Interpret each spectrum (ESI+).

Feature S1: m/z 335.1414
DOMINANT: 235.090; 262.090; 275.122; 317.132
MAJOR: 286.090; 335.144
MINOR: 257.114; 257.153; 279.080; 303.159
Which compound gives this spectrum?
Losses from the precursor: H2O to 317.132, C4H8 to 279.080, C2H4O2 to 275.122. Formula candidates: C17H23N2O3S+ 0.18. It comes off at 551 s.

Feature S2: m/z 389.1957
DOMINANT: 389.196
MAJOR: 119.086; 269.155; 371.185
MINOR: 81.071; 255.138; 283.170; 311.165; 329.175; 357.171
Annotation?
Losses from the precursor: CH4O to 357.171, C2H4O2 to 329.175. Fragments: 269.155 C18H21O2+, 119.086 C9H11+. Ion C22H29O6+, likely [M+H]+ of C22H28O6; structure open. It comes off at 542 s.
Chance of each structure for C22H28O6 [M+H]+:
  38% Quassin, COC1=CC(C)C2CC3OC(=O)CC4C(C)=C(OC)C(=O)C(C2(C)C1=O)C34C
  3% COC1=CC(C)C2CC3OC(=O)C=C4C(C)C5OCOC5C(C43C)C2(C)C1=O
  59% something else

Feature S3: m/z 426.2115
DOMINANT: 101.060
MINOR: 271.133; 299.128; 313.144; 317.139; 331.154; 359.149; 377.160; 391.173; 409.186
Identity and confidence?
Losses from the precursor: NH3 to 409.186. Assigned ions: 377.160 C20H25O7+, 101.060 C5H9O2+. Ion C21H32NO8+, likely [M+NH4]+ of C21H28O8; structure open. It comes off at 480 s.

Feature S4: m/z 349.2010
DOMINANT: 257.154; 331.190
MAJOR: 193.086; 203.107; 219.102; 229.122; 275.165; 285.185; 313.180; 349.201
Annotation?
Losses from the precursor: 2 H2O to 313.180, CH2O2 + H2O to 285.185. Ion C20H29O5+, likely [M+H]+ of C20H28O5; structure open. It comes off at 531 s.

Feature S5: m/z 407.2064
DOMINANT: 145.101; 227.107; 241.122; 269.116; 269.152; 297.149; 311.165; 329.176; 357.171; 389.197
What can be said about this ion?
Losses from the precursor: H2O to 389.197. Main product ions: 357.171 C21H25O5+, 329.176 C20H25O4+. Ion C22H31O7+, likely [M+H]+ of C22H30O7; structure open. It comes off at 502 s.

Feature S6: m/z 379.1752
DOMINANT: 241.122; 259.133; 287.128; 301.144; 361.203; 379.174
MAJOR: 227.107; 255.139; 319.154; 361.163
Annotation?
Losses from the precursor: C2H4O2 to 319.154. Fragment formulas: 301.144 C18H21O4+, 287.128 C17H19O4+, 259.133 C16H19O3+, 241.122 C16H17O2+. Ion C20H27O7+, likely [M+H]+ of C20H26O7; structure open. It comes off at 508 s.

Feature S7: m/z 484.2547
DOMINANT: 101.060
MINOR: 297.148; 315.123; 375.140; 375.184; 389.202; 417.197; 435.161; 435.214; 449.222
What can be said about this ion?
Ion formula C24H38NO9+; adduct and structure open. This scan alone may not settle the call. It comes off at 525 s.

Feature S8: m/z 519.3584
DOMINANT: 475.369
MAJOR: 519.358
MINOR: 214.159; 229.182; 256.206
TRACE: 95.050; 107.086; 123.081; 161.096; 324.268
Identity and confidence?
Ion C33H47N2O3+, likely [M+H]+ of C33H46N2O3; structure open. It comes off at 525 s.

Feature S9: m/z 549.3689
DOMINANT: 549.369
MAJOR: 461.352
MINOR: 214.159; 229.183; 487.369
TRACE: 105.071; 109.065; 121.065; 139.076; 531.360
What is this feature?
Formula candidates: C34H49N2O4+ 0.83. Assuming C34H49N2O4+: fragment formulas: 487.369 C33H47N2O+, 461.352 C31H45N2O+. It comes off at 516 s.

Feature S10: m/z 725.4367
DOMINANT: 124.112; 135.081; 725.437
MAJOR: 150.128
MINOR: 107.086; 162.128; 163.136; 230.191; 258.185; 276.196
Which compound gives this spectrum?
Low-mass fragments fit 162.128 C11H16N+, 150.128 C10H16N+, 135.081 C9H11O+, 124.112 C8H14N+, 107.086 C8H11+. Formula candidates: C41H61N2O9+ 0.21. It comes off at 491 s.

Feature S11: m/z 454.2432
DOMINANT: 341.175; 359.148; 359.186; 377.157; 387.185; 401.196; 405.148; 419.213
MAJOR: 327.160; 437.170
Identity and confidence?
Ion formula C23H36NO8+; adduct and structure open. This scan alone may not settle the call. It comes off at 490 s.

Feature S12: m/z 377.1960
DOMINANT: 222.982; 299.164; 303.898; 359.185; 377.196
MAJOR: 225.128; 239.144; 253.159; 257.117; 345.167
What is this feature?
Fragments: 359.185 C21H27O5+, 299.164 C19H23O3+. Ion C21H29O6+, likely [M+H]+ of C21H28O6; structure open. It comes off at 535 s.

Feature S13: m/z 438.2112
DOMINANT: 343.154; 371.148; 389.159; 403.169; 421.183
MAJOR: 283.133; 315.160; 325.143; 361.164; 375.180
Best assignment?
Ion C22H32NO8+, likely [M+NH4]+ of C22H28O8; structure open. It comes off at 483 s.

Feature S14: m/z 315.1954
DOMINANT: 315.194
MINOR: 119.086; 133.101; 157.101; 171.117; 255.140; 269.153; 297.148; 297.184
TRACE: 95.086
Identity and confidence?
Low-mass fragments fit 133.101 C10H13+, 119.086 C9H11+, 95.086 C7H11+. It comes off at 527 s.

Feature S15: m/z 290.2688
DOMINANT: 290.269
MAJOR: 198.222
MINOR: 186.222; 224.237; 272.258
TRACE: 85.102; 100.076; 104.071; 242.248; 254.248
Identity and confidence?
Losses from the precursor: H2O to 272.258. Fragment formulas: 272.258 C16H34NO2+, 224.237 C15H30N+, 198.222 C13H28N+, 186.222 C12H28N+. Tentatively 2-(dodecylamino)-2-(hydroxymethyl)propane-1,3-diol, CCCCCCCCCCCCNC(CO)(CO)CO or a related isomer (C16H35NO3, [M+H]+). Class: Organonitrogen compounds. It comes off at 504 s.
Chance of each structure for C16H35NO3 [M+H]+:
  66% 2-(dodecylamino)-2-(hydroxymethyl)propane-1,3-diol, CCCCCCCCCCCCNC(CO)(CO)CO
  34% something else

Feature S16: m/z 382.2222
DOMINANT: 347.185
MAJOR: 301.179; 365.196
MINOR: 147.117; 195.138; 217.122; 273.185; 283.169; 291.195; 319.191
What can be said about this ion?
Losses from the precursor: NH3 to 365.196. Ion C20H32NO6+, likely [M+NH4]+ of C20H28O6; structure open. It comes off at 481 s.

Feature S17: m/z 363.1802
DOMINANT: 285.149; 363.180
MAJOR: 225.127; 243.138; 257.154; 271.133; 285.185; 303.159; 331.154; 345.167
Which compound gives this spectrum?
Losses from the precursor: CH4O to 331.154, C2H4O2 to 303.159. Assigned ions: 285.185 C19H25O2+, 285.149 C18H21O3+, 257.154 C17H21O2+, 225.127 C16H17O+. Ion C20H27O6+, likely [M+H]+ of C20H26O6; structure open. It comes off at 552 s.

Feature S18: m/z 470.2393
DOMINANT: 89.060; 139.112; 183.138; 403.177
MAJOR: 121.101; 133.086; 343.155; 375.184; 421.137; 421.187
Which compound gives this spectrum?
Ion C23H36NO9+, likely [M+NH4]+ of C23H32O9; structure open. This scan alone may not settle the call. It comes off at 498 s.

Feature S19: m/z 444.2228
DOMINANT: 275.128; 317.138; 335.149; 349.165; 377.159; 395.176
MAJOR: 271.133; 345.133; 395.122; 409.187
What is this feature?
Losses from the precursor: H2O + NH3 to 409.187. Ion C21H34NO9+, likely [M+NH4]+ of C21H30O9; structure open. It comes off at 477 s.

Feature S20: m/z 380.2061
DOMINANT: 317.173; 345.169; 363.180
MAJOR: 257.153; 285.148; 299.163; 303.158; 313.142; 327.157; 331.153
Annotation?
Losses from the precursor: NH3 to 363.180, H2O + NH3 to 345.169. Ion formula C20H30NO6+; adduct and structure open. This ion alone may not settle the call. It comes off at 484 s.

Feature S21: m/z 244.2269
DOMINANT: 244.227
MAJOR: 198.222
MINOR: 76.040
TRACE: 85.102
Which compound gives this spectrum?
Losses from the precursor: CH2O2 to 198.222. Fragments: 198.222 C13H28N+, 85.102 C6H13+, 76.040 C2H6NO2+. Tentatively 2-(dodecylamino)acetic acid, CCCCCCCCCCCCNCC(=O)O or a related isomer (C14H29NO2, [M+H]+). Class: Carboxylic acids and derivatives. It comes off at 528 s.
Chance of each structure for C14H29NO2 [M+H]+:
  63% 2-(dodecylamino)acetic acid, CCCCCCCCCCCCNCC(=O)O
  37% something else

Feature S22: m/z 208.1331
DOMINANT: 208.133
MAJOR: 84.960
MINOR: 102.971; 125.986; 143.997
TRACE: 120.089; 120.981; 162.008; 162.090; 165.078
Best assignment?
Best ion formula, uncertain: C12H18NO2+. It comes off at 489 s.

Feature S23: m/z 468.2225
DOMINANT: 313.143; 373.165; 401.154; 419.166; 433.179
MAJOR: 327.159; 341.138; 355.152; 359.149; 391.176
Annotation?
Ion C23H34NO9+, likely [M+NH4]+ of C23H30O9; structure open. This scan alone may not settle the call. It comes off at 486 s.

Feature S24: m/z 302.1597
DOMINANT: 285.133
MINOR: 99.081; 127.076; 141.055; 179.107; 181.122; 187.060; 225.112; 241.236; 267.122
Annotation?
Losses from the precursor: NH3 to 285.133, C8H13NO5 to 99.081. Ion C14H24NO6+, likely [M+NH4]+ of C14H20O6; structure open. It comes off at 531 s.

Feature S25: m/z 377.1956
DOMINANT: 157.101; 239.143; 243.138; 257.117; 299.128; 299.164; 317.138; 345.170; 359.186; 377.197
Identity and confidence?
Losses from the precursor: H2O to 359.186, CH4O to 345.170. Ion C21H29O6+, likely [M+H]+ of C21H28O6; structure open. It comes off at 484 s.

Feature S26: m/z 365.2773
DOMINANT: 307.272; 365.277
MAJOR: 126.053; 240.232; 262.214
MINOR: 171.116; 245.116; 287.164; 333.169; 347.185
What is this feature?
Tentatively Lauramidopropyl betaine, CCCCCCCCCCCC(=O)NCCC[N+](C)(C)CC(=O)[O-] or a related isomer (C19H38N2O3, [M+Na]+). It comes off at 514 s.

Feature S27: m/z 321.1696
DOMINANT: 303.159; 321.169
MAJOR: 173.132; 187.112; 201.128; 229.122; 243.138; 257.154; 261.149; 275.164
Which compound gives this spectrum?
Losses from the precursor: CH2O2 to 275.164, C2H4O2 to 261.149, CH2O2 + H2O to 257.154. Assigned ions: 261.149 C16H21O3+, 243.138 C16H19O2+, 229.122 C15H17O2+, 201.128 C14H17O+. Ion C18H25O5+, likely [M+H]+ of C18H24O5; structure open. It comes off at 500 s.

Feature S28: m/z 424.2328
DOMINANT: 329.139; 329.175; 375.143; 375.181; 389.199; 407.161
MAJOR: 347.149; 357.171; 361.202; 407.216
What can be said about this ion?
Ion C22H34NO7+, likely [M+NH4]+ of C22H30O7; structure open. It comes off at 508 s.

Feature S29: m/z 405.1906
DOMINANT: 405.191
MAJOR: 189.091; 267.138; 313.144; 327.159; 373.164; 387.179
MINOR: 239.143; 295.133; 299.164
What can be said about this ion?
Tentatively COC(=O)C1CC(OC)C(=O)C2C1(C)CCC1C(=O)OC(c3ccoc3)CC12C or a related isomer (C22H28O7, [M+H]+). It comes off at 521 s.
Chance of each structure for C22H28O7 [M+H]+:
  42% COC(=O)C1CC(OC)C(=O)C2C1(C)CCC1C(=O)OC(c3ccoc3)CC12C
  6% COC(=O)C1CC(OC(C)=O)C(=O)C2C3CC(c4ccoc4)OCC3CCC12C
  5% COC(=O)C1=CCCC2C1(C(=O)OC)CCC(C)C21CC(c2ccoc2)OC1O (in silico)
  47% something else

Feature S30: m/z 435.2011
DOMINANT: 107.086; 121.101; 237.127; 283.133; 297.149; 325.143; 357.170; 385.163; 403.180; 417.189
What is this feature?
Ion C23H31O8+, likely [M+H]+ of C23H30O8; structure open. It comes off at 489 s.

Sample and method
Source given for the study: environmental samples
Instrument: Q Exactive
Preparation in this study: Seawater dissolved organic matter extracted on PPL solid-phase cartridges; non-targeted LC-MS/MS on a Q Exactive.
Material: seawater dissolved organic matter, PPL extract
Extract: PPL solid-phase extraction
Setting: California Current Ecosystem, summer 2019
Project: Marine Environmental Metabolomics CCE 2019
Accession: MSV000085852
